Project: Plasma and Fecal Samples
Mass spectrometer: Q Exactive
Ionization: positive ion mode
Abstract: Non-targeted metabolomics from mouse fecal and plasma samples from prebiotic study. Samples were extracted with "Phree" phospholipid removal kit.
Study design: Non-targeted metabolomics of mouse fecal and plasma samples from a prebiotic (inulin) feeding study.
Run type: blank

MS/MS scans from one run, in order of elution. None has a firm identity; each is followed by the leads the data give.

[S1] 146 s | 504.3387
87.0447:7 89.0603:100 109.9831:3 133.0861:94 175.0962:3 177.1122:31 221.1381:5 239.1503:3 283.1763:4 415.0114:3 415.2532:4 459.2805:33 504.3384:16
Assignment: Tentatively CCOCCOCCOCCOCCOCCOCCOCCOCCOCCOCCO (C22H46O11, [M+NH4]+). Class: Organooxygen compounds.
Possible structures for C22H46O11 [M+NH4]+ (probability): CCOCCOCCOCCOCCOCCOCCOCCOCCOCCOCCO: 0.64; OCCOCCOCCOCCOCCCCOCCOCCOCCOCCOCCO: 0.03; not listed: 0.33
Peak assignments: 504.3384 = C22H50NO11+ precursor; 459.2805 = C20H43O11+ (C2H7N lost); 177.1122 = C8H17O4+; 133.0861 = C6H13O3+; 89.0603 = C4H9O2+; 87.0447 = C4H7O2+

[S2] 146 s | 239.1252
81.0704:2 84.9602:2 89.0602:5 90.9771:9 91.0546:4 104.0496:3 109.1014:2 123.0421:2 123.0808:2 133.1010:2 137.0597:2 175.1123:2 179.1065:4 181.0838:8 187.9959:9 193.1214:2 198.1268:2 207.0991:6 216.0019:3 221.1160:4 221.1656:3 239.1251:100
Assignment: Best ion formula, uncertain: C11H20NaO4+. This spectrum alone may not be enough to confirm it.
Peak assignments: 239.1251 = C11H20NaO4+ precursor; 221.1160 = C11H18NaO3+ (H2O lost); 207.0991 = C10H16NaO3+ (CH4O lost); 193.1214 = C10H18NaO2+ (CH2O2 lost); 181.0838 = C8H14NaO3+ (C3H6O lost); 179.1065 = C11H15O2+ (H5NaO2 lost); 137.0597 = C8H9O2+; 133.1010 = C10H13+; 123.0808 = C8H11O+; 123.0421 = C5H8NaO2+; 109.1014 = C8H13+; 91.0546 = C7H7+; 89.0602 = C4H9O2+; 81.0704 = C6H9+

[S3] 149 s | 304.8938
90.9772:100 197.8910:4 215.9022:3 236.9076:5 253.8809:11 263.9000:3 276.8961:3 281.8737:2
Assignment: Likely inorganic or metal-containing ion.

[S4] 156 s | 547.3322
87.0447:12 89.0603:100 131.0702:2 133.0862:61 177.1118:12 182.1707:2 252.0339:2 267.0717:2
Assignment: [M+H]+ of C24H50O13, probably dodecaethylene glycol, OCCOCCOCCOCCOCCOCCOCCOCCOCCOCCOCCOCCO. Class: Organooxygen compounds.
Possible structures for C24H50O13 [M+H]+ (probability): dodecaethylene glycol, OCCOCCOCCOCCOCCOCCOCCOCCOCCOCCOCCOCCO: 0.84; not listed: 0.16
Peak assignments: 133.0862 = C6H13O3+; 89.0603 = C4H9O2+; 87.0447 = C4H7O2+

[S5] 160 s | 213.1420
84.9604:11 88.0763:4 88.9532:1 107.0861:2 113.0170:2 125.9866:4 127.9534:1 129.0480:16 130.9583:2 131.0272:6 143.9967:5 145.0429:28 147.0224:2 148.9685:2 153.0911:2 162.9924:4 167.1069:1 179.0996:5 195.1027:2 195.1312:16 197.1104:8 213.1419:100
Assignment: Mass differences fit H2O to 195.1312.

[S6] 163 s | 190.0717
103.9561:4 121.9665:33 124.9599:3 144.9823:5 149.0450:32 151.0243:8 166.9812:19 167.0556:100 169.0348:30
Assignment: Likely siloxane background ion.

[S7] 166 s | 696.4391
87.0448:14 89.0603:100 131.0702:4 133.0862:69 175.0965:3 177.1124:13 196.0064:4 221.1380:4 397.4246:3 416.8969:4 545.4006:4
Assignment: [M+NH4]+ of C30H62O16, probably HO-PEG15-OH, OCCOCCOCCOCCOCCOCCOCCOCCOCCOCCOCCOCCOCCOCCOCCO. Class: Organooxygen compounds.
Possible structures for C30H62O16 [M+NH4]+ (probability): HO-PEG15-OH, OCCOCCOCCOCCOCCOCCOCCOCCOCCOCCOCCOCCOCCOCCOCCO: 0.89; not listed: 0.11
Peak assignments: 177.1124 = C8H17O4+; 133.0862 = C6H13O3+; 131.0702 = C6H11O3+; 89.0603 = C4H9O2+; 87.0448 = C4H7O2+

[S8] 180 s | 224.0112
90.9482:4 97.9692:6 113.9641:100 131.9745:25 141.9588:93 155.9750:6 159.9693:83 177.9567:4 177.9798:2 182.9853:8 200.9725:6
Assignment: Likely inorganic or metal-containing ion.

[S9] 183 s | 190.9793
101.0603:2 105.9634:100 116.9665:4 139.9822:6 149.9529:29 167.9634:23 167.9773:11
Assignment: Likely inorganic or metal-containing ion.

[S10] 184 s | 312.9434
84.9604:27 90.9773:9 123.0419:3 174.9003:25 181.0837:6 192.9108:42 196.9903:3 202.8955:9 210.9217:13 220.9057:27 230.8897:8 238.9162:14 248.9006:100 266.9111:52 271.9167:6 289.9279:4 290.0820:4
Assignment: Likely inorganic or metal-containing ion.

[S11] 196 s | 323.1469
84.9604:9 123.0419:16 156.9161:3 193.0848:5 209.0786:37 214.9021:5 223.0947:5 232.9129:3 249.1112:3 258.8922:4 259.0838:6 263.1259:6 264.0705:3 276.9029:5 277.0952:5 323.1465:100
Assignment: Best ion formula, uncertain: C15H24NaO6+.
Peak assignments: 323.1465 = C15H24NaO6+ precursor; 263.1259 = C13H20NaO4+ (C2H4O2 lost); 249.1112 = C12H18NaO4+ (C3H6O2 lost); 223.0947 = C10H16NaO4+; 209.0786 = C9H14NaO4+; 193.0848 = C9H14NaO3+; 123.0419 = C5H8NaO2+

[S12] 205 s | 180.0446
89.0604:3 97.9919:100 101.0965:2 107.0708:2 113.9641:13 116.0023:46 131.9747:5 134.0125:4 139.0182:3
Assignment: Probably not a sample metabolite as such: calcium adduct ion, CaC6H10N3O+.

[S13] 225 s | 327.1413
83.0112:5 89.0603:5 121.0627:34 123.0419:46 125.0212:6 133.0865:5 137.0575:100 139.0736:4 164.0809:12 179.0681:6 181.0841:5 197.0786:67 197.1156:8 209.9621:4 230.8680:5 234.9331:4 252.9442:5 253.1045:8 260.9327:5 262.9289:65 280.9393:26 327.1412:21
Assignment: Ion C14H24NaO7+, likely [M+Na]+ of C14H24O7; structure open.
Peak assignments: 327.1412 = C14H24NaO7+ precursor; 253.1045 = C11H18NaO5+ (C3H6O2 lost); 197.1156 = C9H18NaO3+; 197.0786 = C8H14NaO4+; 181.0841 = C8H14NaO3+; 179.0681 = C8H12NaO3+; 139.0736 = C6H12NaO2+; 137.0575 = C6H10NaO2+; 133.0865 = C6H13O3+; 125.0212 = C4H6NaO3+; 123.0419 = C5H8NaO2+; 121.0627 = C6H10NaO+; 89.0603 = C4H9O2+; 83.0112 = C2H4NaO2+

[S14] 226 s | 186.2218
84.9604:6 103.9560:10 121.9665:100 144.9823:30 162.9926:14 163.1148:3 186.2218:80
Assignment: Best ion formula, uncertain: C12H28N+. Some main peaks are unassigned, so the spectrum may be mixed.

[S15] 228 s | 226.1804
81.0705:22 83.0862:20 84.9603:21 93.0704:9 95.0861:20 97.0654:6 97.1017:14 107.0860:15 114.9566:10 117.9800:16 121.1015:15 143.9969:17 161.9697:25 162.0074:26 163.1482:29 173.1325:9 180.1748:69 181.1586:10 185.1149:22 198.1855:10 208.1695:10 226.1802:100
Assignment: Best ion formula, uncertain: C13H24NO2+.
Peak assignments: 226.1802 = C13H24NO2+ precursor; 208.1695 = C13H22NO+ (H2O lost); 198.1855 = C12H24NO+ (CO lost); 181.1586 = C12H21O+ (CH3NO lost); 180.1748 = C12H22N+ (CH2O2 lost); 173.1325 = C13H17+ (2 H2O + NH3 lost); 163.1482 = C12H19+ (CH5NO2 lost); 121.1015 = C9H13+; 107.0860 = C8H11+; 97.1017 = C7H13+; 97.0654 = C6H9O+; 95.0861 = C7H11+; 93.0704 = C7H9+; 83.0862 = C6H11+; 81.0705 = C6H9+

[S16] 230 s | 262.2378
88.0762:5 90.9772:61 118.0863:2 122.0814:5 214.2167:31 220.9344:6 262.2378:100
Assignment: Ion formula C14H32NO3+; adduct and structure open.

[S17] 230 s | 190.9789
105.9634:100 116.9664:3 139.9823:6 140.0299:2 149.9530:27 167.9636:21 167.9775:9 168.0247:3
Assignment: Likely inorganic or metal-containing ion.

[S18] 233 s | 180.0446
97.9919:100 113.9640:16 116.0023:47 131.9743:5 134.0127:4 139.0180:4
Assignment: Probably not a sample metabolite as such: calcium adduct ion, CaC6H10N3O+.

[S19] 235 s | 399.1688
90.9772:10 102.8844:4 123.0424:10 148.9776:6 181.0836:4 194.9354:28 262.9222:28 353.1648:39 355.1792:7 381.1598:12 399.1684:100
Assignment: Mass differences fit H2O to 381.1598, CO2 to 355.1792, CH2O2 to 353.1648.

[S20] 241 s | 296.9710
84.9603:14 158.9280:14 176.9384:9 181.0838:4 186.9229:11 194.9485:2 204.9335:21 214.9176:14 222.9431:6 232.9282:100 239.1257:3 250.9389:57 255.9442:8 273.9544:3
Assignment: Likely inorganic or metal-containing ion.

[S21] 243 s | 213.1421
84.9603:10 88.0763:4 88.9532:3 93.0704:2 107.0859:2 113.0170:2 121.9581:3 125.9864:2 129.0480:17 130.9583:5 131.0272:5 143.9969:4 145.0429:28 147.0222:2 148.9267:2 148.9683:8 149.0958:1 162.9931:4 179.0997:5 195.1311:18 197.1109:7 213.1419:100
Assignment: Mass differences fit H2O to 195.1311.

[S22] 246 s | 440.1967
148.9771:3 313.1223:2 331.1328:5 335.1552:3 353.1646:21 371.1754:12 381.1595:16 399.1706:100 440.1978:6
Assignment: Not annotated.
